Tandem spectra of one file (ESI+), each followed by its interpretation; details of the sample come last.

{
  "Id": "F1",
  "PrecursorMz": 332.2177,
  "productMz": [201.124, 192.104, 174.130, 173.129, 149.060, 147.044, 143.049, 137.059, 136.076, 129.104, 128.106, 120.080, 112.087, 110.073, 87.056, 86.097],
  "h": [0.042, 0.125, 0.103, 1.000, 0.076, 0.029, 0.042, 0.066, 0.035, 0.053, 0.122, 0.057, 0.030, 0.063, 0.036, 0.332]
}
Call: [M+H]+ of C15H29N3O5; a weak lead is Ser-Ile-Leu, CCC(C)C(NC(=O)C(N)CO)C(=O)NC(CC(C)C)C(=O)O or something close to it. Likely class: Carboxylic acids and derivatives. RT = 205 s.
Possible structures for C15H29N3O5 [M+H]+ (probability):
  Ser-Ile-Ile, CCC(C)C(NC(=O)C(NC(=O)C(N)CO)C(C)CC)C(=O)O 16%
  Ser-Ile-Leu, CCC(C)C(NC(=O)C(N)CO)C(=O)NC(CC(C)C)C(=O)O 10%
  Ser-Leu-Leu, CC(C)CC(NC(=O)C(CC(C)C)NC(=O)C(N)CO)C(=O)O 4%
  Ser-Leu-Ile, CCC(C)C(NC(=O)C(CC(C)C)NC(=O)C(N)CO)C(=O)O 4%
  something else 66%
Annotated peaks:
  86.097 = C5H12N+
  120.080 = C8H10N+
  128.106 = C7H14NO+
  137.059 = C8H9O2+
  143.049 = C10H7O+
  149.060 = C9H9O2+
  173.129 = C8H17N2O2+

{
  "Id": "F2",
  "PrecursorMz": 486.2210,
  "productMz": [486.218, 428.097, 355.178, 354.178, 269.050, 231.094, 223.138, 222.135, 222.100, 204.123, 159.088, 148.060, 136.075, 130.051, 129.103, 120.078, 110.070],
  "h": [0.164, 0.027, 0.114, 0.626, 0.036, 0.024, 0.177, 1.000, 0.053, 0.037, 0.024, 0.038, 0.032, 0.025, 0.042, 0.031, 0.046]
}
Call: Best ion formula, uncertain: C23H33N3NaO7+. Another ion of the same compound would help confirm this. RT = 183 s.
Annotated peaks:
  222.100 = C12H13N3Na+
  222.135 = C12H18N2O2+•
  354.178 = C18H25N3NaO3+
  486.218 = C23H33N3NaO7+ precursor

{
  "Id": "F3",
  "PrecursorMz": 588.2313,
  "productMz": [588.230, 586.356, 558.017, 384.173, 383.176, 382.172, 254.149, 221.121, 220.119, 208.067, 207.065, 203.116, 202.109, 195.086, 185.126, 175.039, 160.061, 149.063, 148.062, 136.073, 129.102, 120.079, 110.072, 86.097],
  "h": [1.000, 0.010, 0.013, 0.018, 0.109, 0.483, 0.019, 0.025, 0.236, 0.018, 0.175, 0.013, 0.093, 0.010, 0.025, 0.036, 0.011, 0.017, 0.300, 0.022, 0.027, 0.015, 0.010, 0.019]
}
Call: Best ion formula, uncertain: C27H34N5O10+. RT = 209 s.
Possible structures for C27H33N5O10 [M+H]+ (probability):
  COc1cc(C=CC(=O)OCC2OC(OCC(C)=CCNc3ncnc4nc[nH]c34)C(O)C(O)C2O)cc(OC)c1O (in silico) 10%
  something else 90%
Annotated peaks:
  86.097 = C5H12N+
  129.102 = C6H13N2O+
  148.062 = C6H6N5+
  175.039 = C10H7O3+
  202.109 = C12H14N2O+•
  220.119 = C10H14N5O+
  382.172 = C16H24N5O6+
  588.230 = C27H34N5O10+ precursor

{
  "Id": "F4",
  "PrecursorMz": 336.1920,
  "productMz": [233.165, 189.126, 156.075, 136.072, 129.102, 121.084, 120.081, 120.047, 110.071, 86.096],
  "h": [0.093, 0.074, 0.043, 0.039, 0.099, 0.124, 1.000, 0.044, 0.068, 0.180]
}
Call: [M+H]+ of C17H25N3O4; a weak lead is Phe-Ile-Gly, CCC(C)C(NC(=O)C(N)Cc1ccccc1)C(=O)NCC(=O)O or something close to it. RT = 181 s.
Possible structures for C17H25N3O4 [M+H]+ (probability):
  Phe-Leu-Gly, CC(C)CC(NC(=O)C(N)Cc1ccccc1)C(=O)NCC(=O)O 11%
  Phe-Ile-Gly, CCC(C)C(NC(=O)C(N)Cc1ccccc1)C(=O)NCC(=O)O 10%
  something else 79%
Annotated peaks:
  86.096 = C5H12N+
  110.071 = C5H8N3+
  120.081 = C8H10N+
  129.102 = C6H13N2O+
  156.075 = C6H10N3O2+
  189.126 = C13H17O+
  233.165 = C14H21N2O+

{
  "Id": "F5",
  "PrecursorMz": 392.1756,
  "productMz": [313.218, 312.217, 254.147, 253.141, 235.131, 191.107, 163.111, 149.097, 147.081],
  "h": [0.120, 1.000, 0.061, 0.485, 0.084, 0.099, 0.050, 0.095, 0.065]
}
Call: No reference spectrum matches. Formula: undetermined. Precursor loses SO3 to 312.217. RT = 151 s

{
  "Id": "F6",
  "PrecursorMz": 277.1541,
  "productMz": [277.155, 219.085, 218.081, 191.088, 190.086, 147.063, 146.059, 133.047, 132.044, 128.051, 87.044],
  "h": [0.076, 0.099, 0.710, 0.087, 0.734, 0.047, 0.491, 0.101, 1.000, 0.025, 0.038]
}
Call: Best ion formula, uncertain: C15H21N2O3+. RT = 79 s.
Possible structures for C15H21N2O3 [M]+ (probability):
  C[N+](C)(C)CCOC(=O)CC1C(=O)Nc2ccccc21 (in silico) 13%
  something else 87%
Annotated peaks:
  132.044 = C8H6NO+
  146.059 = C9H8NO+
  190.086 = C11H12NO2+
  218.081 = C12H12NO3+
  277.155 = C15H21N2O3+ precursor

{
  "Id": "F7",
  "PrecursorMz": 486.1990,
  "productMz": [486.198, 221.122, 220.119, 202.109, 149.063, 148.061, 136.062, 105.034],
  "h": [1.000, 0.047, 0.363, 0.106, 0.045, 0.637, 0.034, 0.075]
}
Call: Best ion formula, uncertain: C23H28N5O7+. RT = 200 s.
Annotated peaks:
  105.034 = C7H5O+
  136.062 = C5H6N5+
  148.061 = C6H6N5+
  202.109 = C10H12N5+
  220.119 = C10H14N5O+
  486.198 = C23H28N5O7+ precursor

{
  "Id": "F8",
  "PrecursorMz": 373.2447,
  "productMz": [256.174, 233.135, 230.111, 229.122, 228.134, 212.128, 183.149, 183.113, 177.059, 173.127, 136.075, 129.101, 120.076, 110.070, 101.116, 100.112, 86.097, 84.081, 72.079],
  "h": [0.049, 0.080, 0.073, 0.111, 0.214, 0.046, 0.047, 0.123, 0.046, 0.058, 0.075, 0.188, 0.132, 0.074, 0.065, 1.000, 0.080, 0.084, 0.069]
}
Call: C17H33N4O5+; most likely C17H32N4O5 as [M+H]+. No structure assigned. Likely class: Polypeptides. This scan alone may not settle the call. RT = 183 s.
Annotated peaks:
  84.081 = C5H10N+
  100.112 = C6H14N+
  120.076 = C3H10N3O2+
  129.101 = C6H13N2O+
  136.075 = C8H10NO+
  173.127 = C8H17N2O2+
  183.149 = C10H19N2O+
  212.128 = C11H18NO3+
  228.134 = C10H18N3O3+
  229.122 = C15H17O2+

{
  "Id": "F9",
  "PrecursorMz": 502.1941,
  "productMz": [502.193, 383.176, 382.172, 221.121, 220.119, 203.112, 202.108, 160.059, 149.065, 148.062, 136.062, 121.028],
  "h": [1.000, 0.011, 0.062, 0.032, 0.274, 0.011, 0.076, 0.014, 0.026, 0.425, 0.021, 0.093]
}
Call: Best ion formula, uncertain: C23H28N5O8+. RT = 165 s.
Annotated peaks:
  121.028 = C7H5O2+
  136.062 = C5H6N5+
  148.062 = C6H6N5+
  202.108 = C10H12N5+
  220.119 = C10H14N5O+
  502.193 = C23H28N5O8+ precursor

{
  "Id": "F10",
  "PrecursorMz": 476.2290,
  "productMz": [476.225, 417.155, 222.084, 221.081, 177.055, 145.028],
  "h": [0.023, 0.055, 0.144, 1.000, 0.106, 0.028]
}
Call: Best ion formula, uncertain: C25H34NO8+. RT = 202 s.
Annotated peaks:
  177.055 = C10H9O3+
  221.081 = C12H13O4+
  417.155 = C22H25O8+
  476.225 = C25H34NO8+ precursor

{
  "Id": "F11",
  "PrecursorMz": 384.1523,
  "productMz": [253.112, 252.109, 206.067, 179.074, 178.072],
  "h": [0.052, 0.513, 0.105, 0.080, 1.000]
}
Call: Best ion formula, uncertain: C18H23N3NaO5+. Another ion of the same compound would help confirm this. RT = 189 s

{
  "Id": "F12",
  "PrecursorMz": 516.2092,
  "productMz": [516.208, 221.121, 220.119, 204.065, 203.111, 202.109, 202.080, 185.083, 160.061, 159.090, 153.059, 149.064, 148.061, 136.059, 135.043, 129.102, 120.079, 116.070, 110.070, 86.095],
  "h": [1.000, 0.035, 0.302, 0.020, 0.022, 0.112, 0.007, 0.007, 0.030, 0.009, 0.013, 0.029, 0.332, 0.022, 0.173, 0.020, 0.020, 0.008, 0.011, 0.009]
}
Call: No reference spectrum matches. Formula: undetermined. Low-mass fragments fit 148.061 C6H6N5+, 129.102 C6H13N2O+. RT = 209 s

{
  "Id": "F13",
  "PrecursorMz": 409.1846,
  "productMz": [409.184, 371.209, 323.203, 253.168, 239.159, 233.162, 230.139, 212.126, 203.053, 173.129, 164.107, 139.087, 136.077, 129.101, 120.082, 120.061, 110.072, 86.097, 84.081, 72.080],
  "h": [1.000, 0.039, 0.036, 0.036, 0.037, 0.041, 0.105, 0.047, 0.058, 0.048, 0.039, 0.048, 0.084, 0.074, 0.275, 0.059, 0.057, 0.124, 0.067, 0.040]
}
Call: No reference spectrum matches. Formula: undetermined. Low-mass fragments fit 164.107 C10H14NO+, 139.087 C7H11N2O+, 86.097 C5H12N+, 84.081 C5H10N+, 72.080 C4H10N+. RT = 192 s

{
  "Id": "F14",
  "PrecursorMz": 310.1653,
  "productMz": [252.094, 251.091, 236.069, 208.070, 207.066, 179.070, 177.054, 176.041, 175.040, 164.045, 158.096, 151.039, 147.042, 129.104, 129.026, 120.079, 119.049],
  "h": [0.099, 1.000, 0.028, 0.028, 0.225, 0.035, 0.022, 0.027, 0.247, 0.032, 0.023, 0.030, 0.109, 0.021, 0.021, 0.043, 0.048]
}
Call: Best ion formula, uncertain: C16H24NO5+. This scan alone may not settle the call. RT = 199 s.
Annotated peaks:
  119.049 = C8H7O+
  120.079 = C8H10N+
  251.091 = C13H15O5+

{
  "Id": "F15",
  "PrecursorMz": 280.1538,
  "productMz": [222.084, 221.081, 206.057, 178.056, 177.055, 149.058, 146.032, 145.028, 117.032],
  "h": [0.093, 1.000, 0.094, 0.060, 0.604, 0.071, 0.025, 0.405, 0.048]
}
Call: Likely Feruloylcholine, COc1cc(C=CC(=O)OCC[N+](C)(C)C)ccc1O (C15H22NO4, [M]+). Likely class: Cinnamic acids and derivatives. RT = 171 s.
Possible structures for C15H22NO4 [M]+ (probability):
  Feruloylcholine, COc1cc(C=CC(=O)OCC[N+](C)(C)C)ccc1O 77%
  COc1ccc(C=CC(=O)OCC[N+](C)(C)C)cc1O 5%
  something else 18%
Annotated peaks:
  145.028 = C9H5O2+
  149.058 = C9H9O2+
  177.055 = C10H9O3+ feruloyl acylium
  221.081 = C12H13O4+

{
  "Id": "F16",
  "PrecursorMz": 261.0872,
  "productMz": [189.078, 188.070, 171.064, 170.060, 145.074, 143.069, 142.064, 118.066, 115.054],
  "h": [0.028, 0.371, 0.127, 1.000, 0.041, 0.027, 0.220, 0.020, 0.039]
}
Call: Tentatively O=C(O)C1Cc2c([nH]c3ccccc23)C(C(=O)O)N1 (C13H12N2O4, [M+H]+). RT = 109 s.
Possible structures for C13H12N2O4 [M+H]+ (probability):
  O=C(O)C1Cc2c([nH]c3ccccc23)C(C(=O)O)N1 59%
  something else 41%
Annotated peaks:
  142.064 = C10H8N+
  170.060 = C11H8NO+
  188.070 = C11H10NO2+

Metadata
Source given for the study: food metagenome
Instrument: maXis
Material: food
Method: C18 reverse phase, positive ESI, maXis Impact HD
Extract: ethanol-water
Data set: GFOP - Food - Plate1-26;28
Keywords: Food, Global FoodOmics, GFOP, Beverage
